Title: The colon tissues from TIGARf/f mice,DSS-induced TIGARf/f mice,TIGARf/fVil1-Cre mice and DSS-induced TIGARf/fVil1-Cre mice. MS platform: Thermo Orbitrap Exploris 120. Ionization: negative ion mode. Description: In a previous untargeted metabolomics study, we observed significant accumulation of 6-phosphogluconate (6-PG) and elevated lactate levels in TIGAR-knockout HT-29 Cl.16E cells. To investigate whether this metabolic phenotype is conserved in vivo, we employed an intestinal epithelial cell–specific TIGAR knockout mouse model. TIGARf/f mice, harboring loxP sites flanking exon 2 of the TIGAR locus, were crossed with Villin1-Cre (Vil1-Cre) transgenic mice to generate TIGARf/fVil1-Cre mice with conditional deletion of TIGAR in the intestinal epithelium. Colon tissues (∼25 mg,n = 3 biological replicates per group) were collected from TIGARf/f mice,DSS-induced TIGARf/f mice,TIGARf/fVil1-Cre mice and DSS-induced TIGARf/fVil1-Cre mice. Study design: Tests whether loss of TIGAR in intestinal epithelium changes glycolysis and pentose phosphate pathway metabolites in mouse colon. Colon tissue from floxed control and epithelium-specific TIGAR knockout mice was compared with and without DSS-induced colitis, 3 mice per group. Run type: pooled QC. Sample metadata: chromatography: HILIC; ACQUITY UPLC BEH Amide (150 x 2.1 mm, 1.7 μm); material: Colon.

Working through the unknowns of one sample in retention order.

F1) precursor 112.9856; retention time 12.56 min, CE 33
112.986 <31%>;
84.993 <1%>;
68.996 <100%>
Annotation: Mass differences fit CO2 to 68.996. Tentatively Trifluoroacetic acid, O=C(O)C(F)(F)F or a related isomer (C2HF3O2, [M-H]-). Class: Carboxylic acids and derivatives.
Candidates for C2HF3O2 [M-H]-, with the chance of each: 0.48 Trifluoroacetic acid, O=C(O)C(F)(F)F | 0.52 something else

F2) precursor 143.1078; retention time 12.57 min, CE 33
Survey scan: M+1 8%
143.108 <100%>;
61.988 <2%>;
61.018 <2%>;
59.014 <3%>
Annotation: Composition C8H15O2-; not identified further.

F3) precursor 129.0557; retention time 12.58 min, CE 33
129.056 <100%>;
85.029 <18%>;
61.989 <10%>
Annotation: Tentative composition C6H9O3-. This scan alone may not settle the call.

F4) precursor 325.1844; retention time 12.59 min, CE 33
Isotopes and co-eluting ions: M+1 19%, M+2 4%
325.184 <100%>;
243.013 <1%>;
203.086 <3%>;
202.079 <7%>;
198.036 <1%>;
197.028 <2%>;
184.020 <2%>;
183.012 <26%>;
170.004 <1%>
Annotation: Main product ions: 197.028 C9H9O3S-, 183.012 C8H7O3S-. Tentatively 4-dodecan-6-ylbenzenesulfonic acid, CCCCCCC(CCCCC)c1ccc(S(=O)(=O)O)cc1 or a related isomer (C18H30O3S, [M-H]-). Class: Benzene and substituted derivatives.
Candidates for C18H30O3S [M-H]-, with the chance of each: 0.30 4-dodecan-3-ylbenzenesulfonic acid, CCCCCCCCCC(CC)c1ccc(S(=O)(=O)O)cc1 | 0.09 4-dodecan-2-ylbenzenesulfonic acid, CCCCCCCCCCC(C)c1ccc(S(=O)(=O)O)cc1 | 0.03 4-dodecan-6-ylbenzenesulfonic acid, CCCCCCC(CCCCC)c1ccc(S(=O)(=O)O)cc1 | 0.03 4-(4,6,8-trimethylnonan-3-yl)benzenesulfonic acid, CCC(c1ccc(S(=O)(=O)O)cc1)C(C)CC(C)CC(C)C | 0.55 something else

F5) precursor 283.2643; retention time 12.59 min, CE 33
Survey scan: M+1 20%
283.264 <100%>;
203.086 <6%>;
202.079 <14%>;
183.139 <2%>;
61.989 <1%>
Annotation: C18H35O2-; most likely C18H36O2 as [M-H]-. No structure assigned.

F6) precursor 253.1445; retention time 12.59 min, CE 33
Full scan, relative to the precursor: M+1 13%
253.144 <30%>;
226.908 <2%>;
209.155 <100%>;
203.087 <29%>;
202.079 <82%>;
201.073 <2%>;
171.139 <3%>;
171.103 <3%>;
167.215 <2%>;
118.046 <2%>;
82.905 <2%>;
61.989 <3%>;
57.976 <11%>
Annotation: Mass differences fit CO2 to 209.155. Tentatively C=C1C(=O)OC(CCCCCCCC)C1C(=O)O or a related isomer (C14H22O4, [M-H]-).

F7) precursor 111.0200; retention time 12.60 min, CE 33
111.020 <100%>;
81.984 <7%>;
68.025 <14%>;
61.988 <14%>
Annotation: Tentative composition C4H3N2O2-.

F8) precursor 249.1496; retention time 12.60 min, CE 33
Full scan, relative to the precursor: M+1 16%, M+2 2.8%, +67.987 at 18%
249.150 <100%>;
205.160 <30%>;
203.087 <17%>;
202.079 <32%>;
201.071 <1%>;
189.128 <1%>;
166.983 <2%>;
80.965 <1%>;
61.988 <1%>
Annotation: Mass differences fit CO2 to 205.160. Fragment formulas: 205.160 C14H21O-, 189.128 C13H17O-. C15H21O3-; most likely C15H22O3 as [M-H]-. No structure assigned.

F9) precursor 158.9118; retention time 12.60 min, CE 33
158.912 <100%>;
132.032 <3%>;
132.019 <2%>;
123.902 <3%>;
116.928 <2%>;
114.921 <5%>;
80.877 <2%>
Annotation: Reads as inorganic or metal-containing ion.

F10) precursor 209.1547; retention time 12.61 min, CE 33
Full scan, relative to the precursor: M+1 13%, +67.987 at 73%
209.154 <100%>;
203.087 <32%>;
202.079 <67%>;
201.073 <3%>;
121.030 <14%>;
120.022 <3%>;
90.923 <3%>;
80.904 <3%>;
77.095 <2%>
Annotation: Composition C13H21O2-; not identified further. May be an in-source fragment. Some main peaks are unassigned, so the spectrum may be mixed.

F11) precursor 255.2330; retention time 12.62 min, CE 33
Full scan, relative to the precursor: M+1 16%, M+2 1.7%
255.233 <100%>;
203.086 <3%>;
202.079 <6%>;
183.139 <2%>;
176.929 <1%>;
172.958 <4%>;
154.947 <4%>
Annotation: C16H31O2-; most likely C16H32O2 as [M-H]-. No structure assigned.

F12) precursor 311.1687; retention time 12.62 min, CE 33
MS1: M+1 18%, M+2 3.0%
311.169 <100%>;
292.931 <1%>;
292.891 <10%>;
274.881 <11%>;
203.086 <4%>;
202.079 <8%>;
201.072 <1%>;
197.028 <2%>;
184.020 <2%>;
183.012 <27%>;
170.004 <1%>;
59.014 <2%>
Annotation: Main product ions: 197.028 C9H9O3S-, 183.012 C8H7O3S-, 59.014 C2H3O2-. C17H27O3S-; most likely C17H28O3S as [M-H]-. No structure assigned.

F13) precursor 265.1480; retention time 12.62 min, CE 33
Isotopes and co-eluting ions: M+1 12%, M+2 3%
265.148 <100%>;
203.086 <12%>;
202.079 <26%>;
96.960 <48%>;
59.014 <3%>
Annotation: Main product ions: 96.960 HO4S-, 59.014 C2H3O2-. Tentatively Dodecyl sulfate, CCCCCCCCCCCCOS(=O)(=O)O or a related isomer (C12H26O4S, [M-H]-). Class: Organic sulfuric acids and derivatives.
Candidates for C12H26O4S [M-H]-, with the chance of each: 0.66 Dodecyl sulfate, CCCCCCCCCCCCOS(=O)(=O)O | 0.34 something else

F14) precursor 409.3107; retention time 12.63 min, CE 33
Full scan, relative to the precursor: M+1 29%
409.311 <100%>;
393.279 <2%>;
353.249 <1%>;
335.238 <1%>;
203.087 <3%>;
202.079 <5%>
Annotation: Peaks explained: 393.279 C27H37O2-, 353.249 C24H33O2-, 335.238 C24H31O-. C28H41O2-; most likely C28H42O2 as [M-H]-. No structure assigned. Class: Benzene and substituted derivatives.
Candidates for C28H42O2 [M-H]-, with the chance of each: 0.22 2,6-ditert-butyl-4-(3,5-ditert-butyl-4-hydroxyphenyl)phenol, CC(C)(C)c1cc(-c2cc(C(C)(C)C)c(O)c(C(C)(C)C)c2)cc(C(C)(C)C)c1O | 0.09 2,4-ditert-butyl-6-(3,5-ditert-butyl-2-hydroxyphenyl)phenol, CC(C)(C)c1cc(-c2cc(C(C)(C)C)cc(C(C)(C)C)c2O)c(O)c(C(C)(C)C)c1 | 0.69 something else

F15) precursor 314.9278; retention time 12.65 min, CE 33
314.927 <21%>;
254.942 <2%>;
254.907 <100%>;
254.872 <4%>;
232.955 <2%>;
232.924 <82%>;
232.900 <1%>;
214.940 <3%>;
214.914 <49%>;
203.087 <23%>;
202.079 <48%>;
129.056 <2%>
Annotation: Reads as inorganic or metal-containing ion.

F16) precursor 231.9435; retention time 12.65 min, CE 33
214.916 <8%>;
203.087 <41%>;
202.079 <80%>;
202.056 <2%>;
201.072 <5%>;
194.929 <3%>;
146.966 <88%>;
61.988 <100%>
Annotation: Reads as salt cluster ion (N3O9Na2-).

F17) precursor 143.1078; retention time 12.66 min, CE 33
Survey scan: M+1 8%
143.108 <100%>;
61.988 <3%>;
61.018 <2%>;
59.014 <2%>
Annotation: Composition C8H15O2-; not identified further.

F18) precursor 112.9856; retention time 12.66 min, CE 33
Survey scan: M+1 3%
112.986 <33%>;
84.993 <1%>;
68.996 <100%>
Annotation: Mass differences fit CO2 to 68.996. Tentatively Trifluoroacetic acid, O=C(O)C(F)(F)F or a related isomer (C2HF3O2, [M-H]-). Class: Carboxylic acids and derivatives.
Candidates for C2HF3O2 [M-H]-, with the chance of each: 0.48 Trifluoroacetic acid, O=C(O)C(F)(F)F | 0.52 something else

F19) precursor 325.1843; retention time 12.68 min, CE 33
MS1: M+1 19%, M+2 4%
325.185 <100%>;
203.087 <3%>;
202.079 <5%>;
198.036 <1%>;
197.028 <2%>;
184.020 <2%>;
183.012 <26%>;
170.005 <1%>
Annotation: Main product ions: 197.028 C9H9O3S-, 183.012 C8H7O3S-. Tentatively 4-dodecan-6-ylbenzenesulfonic acid, CCCCCCC(CCCCC)c1ccc(S(=O)(=O)O)cc1 or a related isomer (C18H30O3S, [M-H]-). Class: Benzene and substituted derivatives.
Candidates for C18H30O3S [M-H]-, with the chance of each: 0.30 4-dodecan-3-ylbenzenesulfonic acid, CCCCCCCCCC(CC)c1ccc(S(=O)(=O)O)cc1 | 0.09 4-dodecan-2-ylbenzenesulfonic acid, CCCCCCCCCCC(C)c1ccc(S(=O)(=O)O)cc1 | 0.03 4-dodecan-6-ylbenzenesulfonic acid, CCCCCCC(CCCCC)c1ccc(S(=O)(=O)O)cc1 | 0.03 4-(4,6,8-trimethylnonan-3-yl)benzenesulfonic acid, CCC(c1ccc(S(=O)(=O)O)cc1)C(C)CC(C)CC(C)C | 0.55 something else
